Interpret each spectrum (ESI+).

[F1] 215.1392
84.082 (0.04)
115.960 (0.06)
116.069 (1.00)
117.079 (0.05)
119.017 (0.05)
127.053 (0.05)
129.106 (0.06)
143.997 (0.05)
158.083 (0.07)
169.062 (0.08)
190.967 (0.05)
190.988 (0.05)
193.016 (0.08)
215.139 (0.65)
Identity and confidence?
Ion C10H19N2O3+, likely [M+H]+ of C10H18N2O3; structure open. tR 0.6 min.

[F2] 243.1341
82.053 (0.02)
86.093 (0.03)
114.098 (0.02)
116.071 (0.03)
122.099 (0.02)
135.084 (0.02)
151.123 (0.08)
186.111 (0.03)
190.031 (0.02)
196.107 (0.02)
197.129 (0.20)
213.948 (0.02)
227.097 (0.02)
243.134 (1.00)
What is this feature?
Tentative composition C11H19N2O4+. Class: Carboxylic acids and derivatives. Confidence 0.80. tR 0.6 min.
Peak formulas, by exact mass: 243.134: C11H19N2O4+ (precursor) | 197.129: C10H17N2O2+ loss of CH2O2 | 151.123: C9H15N2+ loss of C2H4O4 | 116.071: C5H10NO2+

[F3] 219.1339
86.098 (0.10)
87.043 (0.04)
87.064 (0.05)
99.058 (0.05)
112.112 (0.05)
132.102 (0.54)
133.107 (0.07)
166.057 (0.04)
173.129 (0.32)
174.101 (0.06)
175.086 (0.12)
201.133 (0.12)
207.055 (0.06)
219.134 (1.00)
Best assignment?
Likely Serylleucine, CC(C)CC(NC(=O)C(N)CO)C(=O)O or a close isomer (C9H18N2O4, [M+H]+). Class: Carboxylic acids and derivatives. Confidence 0.74. tR 0.6 min.
Peak formulas, by exact mass: 219.134: C9H19N2O4+ (precursor) | 173.129: C8H17N2O2+ loss of CH2O2 | 132.102: C6H14NO2+ loss of C3H5NO2 | 112.112: C7H14N+
Candidates for C9H18N2O4 [M+H]+, with the chance of each: Serylleucine, CC(C)CC(NC(=O)C(N)CO)C(=O)O, p=0.45 | CC(C)CC(NC(=O)C(O)CN)C(=O)O, p=0.04 | not listed, p=0.51

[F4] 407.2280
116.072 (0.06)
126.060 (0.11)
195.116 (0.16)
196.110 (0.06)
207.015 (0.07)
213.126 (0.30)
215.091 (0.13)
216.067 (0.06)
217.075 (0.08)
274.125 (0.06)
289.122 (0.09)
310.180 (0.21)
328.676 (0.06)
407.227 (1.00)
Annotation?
Small ions: 116.072 C5H10NO2+. tR 0.6 min.

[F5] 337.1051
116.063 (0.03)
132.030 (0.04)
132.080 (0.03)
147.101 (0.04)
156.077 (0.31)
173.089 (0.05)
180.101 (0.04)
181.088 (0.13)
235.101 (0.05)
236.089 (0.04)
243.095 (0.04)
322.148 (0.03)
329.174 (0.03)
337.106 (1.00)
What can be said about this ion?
Tentative composition C18H18NaO5+. Another ion of the same compound would help confirm this. tR 0.6 min.

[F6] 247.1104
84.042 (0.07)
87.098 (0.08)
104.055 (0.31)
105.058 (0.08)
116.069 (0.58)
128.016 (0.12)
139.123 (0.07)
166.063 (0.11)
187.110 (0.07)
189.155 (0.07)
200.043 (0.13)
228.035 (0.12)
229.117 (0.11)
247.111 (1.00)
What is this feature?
Tentative composition C10H19N2O3S+. This scan alone may not settle the call. tR 0.7 min.

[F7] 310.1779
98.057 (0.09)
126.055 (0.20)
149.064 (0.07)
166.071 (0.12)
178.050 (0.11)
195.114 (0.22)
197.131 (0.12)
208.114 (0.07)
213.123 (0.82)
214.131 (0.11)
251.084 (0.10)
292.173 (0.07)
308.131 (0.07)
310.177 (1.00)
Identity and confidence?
Tentative composition C15H24N3O4+. This scan alone may not settle the call. tR 0.7 min.

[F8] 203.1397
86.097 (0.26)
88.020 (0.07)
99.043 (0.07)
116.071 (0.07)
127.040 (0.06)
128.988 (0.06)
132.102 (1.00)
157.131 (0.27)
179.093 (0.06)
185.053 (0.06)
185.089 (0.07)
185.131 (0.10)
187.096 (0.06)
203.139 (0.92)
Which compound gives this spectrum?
[M+H]+ of C9H18N2O3; a weak lead is Ala-Leu, CC(C)CC(NC(=O)C(C)N)C(=O)O or something close to it. Class: Carboxylic acids and derivatives. Confidence 0.56. tR 0.7 min.
Peak formulas, by exact mass: 203.139: C9H19N2O3+ (precursor) | 132.102: C6H14NO2+ loss of C3H5NO | 116.071: C5H10NO2+ loss of C4H9NO | 86.097: C5H12N+
Candidates for C9H18N2O3 [M+H]+, with the chance of each: Ala-Leu, CC(C)CC(NC(=O)C(C)N)C(=O)O, p=0.56 | Ala-Ile, CCC(C)C(NC(=O)C(C)N)C(=O)O, p=0.20 | not listed, p=0.24

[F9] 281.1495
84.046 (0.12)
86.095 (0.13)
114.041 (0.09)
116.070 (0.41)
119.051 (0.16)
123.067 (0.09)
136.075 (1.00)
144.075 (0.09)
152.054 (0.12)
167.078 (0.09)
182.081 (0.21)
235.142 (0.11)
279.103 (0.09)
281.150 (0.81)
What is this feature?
Ion C14H21N2O4+, likely [M+H]+ of C14H20N2O4; structure open. tR 0.7 min.

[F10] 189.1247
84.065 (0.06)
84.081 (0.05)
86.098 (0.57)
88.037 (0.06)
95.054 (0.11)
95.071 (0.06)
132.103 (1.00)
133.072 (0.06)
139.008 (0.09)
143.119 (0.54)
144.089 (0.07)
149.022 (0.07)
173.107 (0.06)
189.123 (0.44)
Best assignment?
Composition C8H17N2O3+; not identified further. This scan alone may not settle the call. tR 0.7 min.

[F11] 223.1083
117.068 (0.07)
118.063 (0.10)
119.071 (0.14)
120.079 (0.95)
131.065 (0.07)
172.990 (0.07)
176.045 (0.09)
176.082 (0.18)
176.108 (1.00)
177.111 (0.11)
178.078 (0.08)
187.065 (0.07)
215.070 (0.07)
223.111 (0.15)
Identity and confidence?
Ion C11H15N2O3+, likely [M+H]+ of C11H14N2O3; structure open. tR 0.7 min.

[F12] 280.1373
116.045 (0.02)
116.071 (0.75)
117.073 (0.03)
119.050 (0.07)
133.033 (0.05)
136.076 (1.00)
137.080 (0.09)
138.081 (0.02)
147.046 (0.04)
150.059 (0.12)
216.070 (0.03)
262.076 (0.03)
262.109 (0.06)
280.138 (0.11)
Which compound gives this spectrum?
Small ions: 116.071 C5H10NO2+. Formula candidates: C15H22NO2S+ (58% of fragment height). tR 0.7 min.

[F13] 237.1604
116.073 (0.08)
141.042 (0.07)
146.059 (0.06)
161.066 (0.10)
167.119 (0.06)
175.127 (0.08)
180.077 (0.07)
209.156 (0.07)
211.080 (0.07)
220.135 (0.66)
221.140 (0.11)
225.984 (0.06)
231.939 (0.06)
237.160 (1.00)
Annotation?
Tentative composition C13H21N2O2+. Confidence 0.84. tR 0.7 min.
Peak formulas, by exact mass: 237.160: C13H21N2O2+ (precursor) | 220.135: C13H18NO2+ loss of NH3 | 167.119: C9H15N2O+ loss of C4H6O

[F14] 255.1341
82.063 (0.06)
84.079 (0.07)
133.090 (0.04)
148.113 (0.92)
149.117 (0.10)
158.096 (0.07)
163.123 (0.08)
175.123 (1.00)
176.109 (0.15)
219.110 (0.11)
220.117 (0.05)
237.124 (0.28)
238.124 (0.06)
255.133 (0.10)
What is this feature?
Tentatively pyrraline, NC(CCCCn1c(C=O)ccc1CO)C(=O)O (C12H18N2O4, [M+H]+). Class: Carboxylic acids and derivatives. Confidence 0.68. tR 0.8 min.
Peak formulas, by exact mass: 255.133: C12H19N2O4+ (precursor) | 237.124: C12H17N2O3+ loss of H2O | 175.123: C11H15N2+ loss of CH4O4 | 163.123: C10H15N2+ loss of C2H4O4 | 158.096: C11H12N+ loss of CH7NO4 | 148.113: C10H14N+
Candidates for C12H18N2O4 [M+H]+, with the chance of each: pyrraline, NC(CCCCn1c(C=O)ccc1CO)C(=O)O, p=0.68 | NC(CCCCc1cc(CO)[nH]c1C=O)C(=O)O, p=0.04 | not listed, p=0.28

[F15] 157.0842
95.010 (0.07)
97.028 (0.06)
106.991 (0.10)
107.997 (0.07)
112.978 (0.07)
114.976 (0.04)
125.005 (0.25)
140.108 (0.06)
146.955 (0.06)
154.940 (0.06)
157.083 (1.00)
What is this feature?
Tentative composition C6H14NaO3+. The call may need more than this one scan. tR 0.8 min.

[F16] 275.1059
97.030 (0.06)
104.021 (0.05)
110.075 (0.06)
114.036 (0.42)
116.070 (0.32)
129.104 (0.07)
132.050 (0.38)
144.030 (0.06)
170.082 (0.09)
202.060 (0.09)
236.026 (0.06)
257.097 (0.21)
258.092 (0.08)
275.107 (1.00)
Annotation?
Tentative composition C11H19N2O4S+. This scan alone may not settle the call. tR 0.9 min.

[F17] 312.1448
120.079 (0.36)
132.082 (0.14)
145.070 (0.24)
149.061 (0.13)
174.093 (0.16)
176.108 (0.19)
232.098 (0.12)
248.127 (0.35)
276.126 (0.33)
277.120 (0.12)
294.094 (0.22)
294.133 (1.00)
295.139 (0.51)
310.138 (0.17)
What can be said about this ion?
Tentative composition C15H22NO6+. Confidence 0.80. tR 0.9 min.
Peak formulas, by exact mass: 294.133: C15H20NO5+ loss of H2O | 232.098: C13H14NO3+ loss of C2H8O3 | 176.108: C11H14NO+ | 174.093: C11H12NO+ | 132.082: C9H10N+

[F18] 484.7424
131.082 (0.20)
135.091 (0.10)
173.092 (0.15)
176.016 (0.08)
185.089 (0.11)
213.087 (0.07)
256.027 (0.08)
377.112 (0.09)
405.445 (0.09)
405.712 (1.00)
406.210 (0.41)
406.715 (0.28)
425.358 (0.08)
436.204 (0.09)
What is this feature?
Small ions: 173.092 C7H13N2O3+, 131.082 C5H11N2O2+. tR 0.9 min.

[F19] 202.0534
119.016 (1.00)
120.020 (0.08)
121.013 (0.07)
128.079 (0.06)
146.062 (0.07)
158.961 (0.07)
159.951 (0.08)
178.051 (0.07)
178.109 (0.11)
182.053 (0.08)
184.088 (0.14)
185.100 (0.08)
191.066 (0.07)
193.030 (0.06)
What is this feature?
Tentative composition C8H12NO3S+. This scan alone may not settle the call. Confidence 0.71. tR 0.9 min.
Peak formulas, by exact mass: 119.016: C4H7O2S+ loss of C4H5NO

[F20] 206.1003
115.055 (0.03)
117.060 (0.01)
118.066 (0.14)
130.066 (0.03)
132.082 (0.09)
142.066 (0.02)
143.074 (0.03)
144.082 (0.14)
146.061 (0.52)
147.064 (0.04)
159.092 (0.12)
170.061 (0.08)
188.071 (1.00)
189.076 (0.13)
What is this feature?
Small ions: 144.082 C10H10N+, 132.082 C9H10N+, 118.066 C8H8N+. tR 0.9 min.

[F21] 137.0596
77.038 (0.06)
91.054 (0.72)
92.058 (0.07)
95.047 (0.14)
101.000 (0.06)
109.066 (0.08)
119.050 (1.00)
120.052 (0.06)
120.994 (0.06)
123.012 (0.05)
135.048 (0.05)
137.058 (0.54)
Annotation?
Precursor loses H2O to 119.050, CH2O2 to 91.054. Formula candidates: C8H9O2+ (57% of fragment height). Top candidate: [M+H]+ of C8H8O2. If C8H9O2+: fragment formulas: 119.050 C8H7O+, 109.066 C7H9O+, 91.054 C7H7+, 77.038 C6H5+. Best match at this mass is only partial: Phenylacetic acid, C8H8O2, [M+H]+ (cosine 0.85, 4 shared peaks). tR 0.9 min.

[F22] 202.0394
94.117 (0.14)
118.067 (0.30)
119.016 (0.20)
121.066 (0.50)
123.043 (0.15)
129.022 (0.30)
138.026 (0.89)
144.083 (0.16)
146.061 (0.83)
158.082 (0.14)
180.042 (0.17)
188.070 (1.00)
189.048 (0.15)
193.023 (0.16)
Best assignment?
Unassigned. tR 1.0 min.

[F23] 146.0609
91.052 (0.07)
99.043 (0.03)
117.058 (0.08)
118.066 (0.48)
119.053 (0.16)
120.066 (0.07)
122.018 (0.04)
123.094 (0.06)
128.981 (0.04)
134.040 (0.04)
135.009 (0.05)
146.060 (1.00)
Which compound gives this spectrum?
Composition C9H8NO+; not identified further. Class: Indoles and derivatives. This scan alone may not settle the call. Confidence 0.98. tR 1.0 min.
Peak formulas, by exact mass: 146.060: C9H8NO+ (precursor) | 118.066: C8H8N+ loss of CO | 117.058: C8H7N+•

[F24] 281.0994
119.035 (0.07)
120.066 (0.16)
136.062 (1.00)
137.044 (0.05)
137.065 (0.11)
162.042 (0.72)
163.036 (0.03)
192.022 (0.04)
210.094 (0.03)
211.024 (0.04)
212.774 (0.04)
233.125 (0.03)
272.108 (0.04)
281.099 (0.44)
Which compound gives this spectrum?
Tentatively 3-hydroxy-2-(7H-purin-6-ylcarbamoylamino)butanoic acid, CC(O)C(NC(=O)Nc1ncnc2nc[nH]c12)C(=O)O (C10H12N6O4, [M+H]+). Confidence 0.62. tR 1.0 min.
Peak formulas, by exact mass: 281.099: C10H13N6O4+ (precursor) | 162.042: C6H4N5O+ | 120.066: C4H10NO3+
Candidates for C10H12N6O4 [M+H]+, with the chance of each: 3-hydroxy-2-(7H-purin-6-ylcarbamoylamino)butanoic acid, CC(O)C(NC(=O)Nc1ncnc2nc[nH]c12)C(=O)O, p=0.62 | not listed, p=0.38

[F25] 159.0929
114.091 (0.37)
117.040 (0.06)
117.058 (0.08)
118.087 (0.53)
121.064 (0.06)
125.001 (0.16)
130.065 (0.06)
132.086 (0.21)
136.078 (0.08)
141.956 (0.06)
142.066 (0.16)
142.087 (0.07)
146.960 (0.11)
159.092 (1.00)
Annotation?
Composition C10H11N2+; not identified further. This scan alone may not settle the call. Some main peaks are unassigned, so the spectrum may be mixed. tR 1.0 min.

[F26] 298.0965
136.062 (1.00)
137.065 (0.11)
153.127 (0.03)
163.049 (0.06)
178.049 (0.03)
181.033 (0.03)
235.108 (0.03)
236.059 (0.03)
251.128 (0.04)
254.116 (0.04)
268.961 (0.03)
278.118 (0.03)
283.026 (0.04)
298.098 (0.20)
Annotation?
Ion C11H16N5O3S+, likely [M+H]+ of C11H15N5O3S; structure open. This scan alone may not settle the call. Confidence 0.90. tR 1.1 min.
Peak formulas, by exact mass: 298.098: C11H16N5O3S+ (precursor) | 136.062: C5H6N5+

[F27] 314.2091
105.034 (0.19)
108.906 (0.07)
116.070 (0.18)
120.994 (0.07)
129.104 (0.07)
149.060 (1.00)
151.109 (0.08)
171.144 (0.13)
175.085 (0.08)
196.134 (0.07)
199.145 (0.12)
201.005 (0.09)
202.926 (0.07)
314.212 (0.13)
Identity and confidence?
Tentative composition C15H28N3O4+. The call may need more than this one scan. Confidence 0.58. tR 1.2 min.
Peak formulas, by exact mass: 314.212: C15H28N3O4+ (precursor) | 199.145: C10H19N2O2+ | 196.134: C11H18NO2+ | 151.109: C5H15N2O3+ | 149.060: C9H9O2+ | 116.070: C5H10NO2+ | 105.034: C7H5O+
Candidates for C15H27N3O4 [M+H]+, with the chance of each: Val-Val-Pro, CC(C)C(N)C(=O)NC(C(=O)N1CCCC1C(=O)O)C(C)C, p=0.15 | not listed, p=0.85

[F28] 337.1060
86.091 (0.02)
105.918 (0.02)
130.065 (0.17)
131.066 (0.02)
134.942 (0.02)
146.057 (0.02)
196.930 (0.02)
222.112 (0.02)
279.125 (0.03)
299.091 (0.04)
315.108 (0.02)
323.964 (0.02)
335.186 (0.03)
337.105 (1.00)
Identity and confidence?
Composition C18H18NaO5+; not identified further. Another ion of the same compound would help confirm this. tR 1.2 min.

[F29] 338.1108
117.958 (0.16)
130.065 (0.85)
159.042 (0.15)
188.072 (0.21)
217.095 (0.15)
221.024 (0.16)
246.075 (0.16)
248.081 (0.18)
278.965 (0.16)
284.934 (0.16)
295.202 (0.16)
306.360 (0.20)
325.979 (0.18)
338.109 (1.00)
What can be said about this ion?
Small ions: 130.065 C9H8N+. Commonly read as 130.065 (indole methylene), though other structures fit. tR 1.2 min.

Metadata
Organism or sample type: Homo sapiens
Mass spectrometer: impact
Preparation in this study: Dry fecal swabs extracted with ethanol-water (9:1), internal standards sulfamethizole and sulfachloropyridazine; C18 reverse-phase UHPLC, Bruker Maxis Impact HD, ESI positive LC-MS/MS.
Clinical group: healthy
Material: feces
Time: day 2
Extract: ethanol-water (9:1)
Method: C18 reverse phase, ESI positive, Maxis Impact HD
Project: Malawi Legume Study
